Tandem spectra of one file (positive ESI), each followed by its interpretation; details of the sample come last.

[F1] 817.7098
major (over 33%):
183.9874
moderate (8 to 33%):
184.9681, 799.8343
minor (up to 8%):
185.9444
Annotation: Tentative composition C47H96N2O6P+. The selected precursor is its M+2 isotope peak. RT = 4519 s

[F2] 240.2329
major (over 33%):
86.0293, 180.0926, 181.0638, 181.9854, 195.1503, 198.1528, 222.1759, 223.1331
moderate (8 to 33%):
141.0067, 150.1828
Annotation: Tentative composition C15H30NO+. Some main peaks are unassigned, so the spectrum may be mixed. RT = 4523 s

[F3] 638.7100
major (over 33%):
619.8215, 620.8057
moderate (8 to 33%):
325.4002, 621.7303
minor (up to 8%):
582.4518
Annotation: Likely inorganic or metal-containing ion. Confidence 0.80. RT = 4520 s

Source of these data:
Organism: Homo sapiens
Acquired on: LTQ Orbitrap Velos
Treatment: icMERS-CoV infection
Time: 48 h
Material: primary lung fibroblasts
Method: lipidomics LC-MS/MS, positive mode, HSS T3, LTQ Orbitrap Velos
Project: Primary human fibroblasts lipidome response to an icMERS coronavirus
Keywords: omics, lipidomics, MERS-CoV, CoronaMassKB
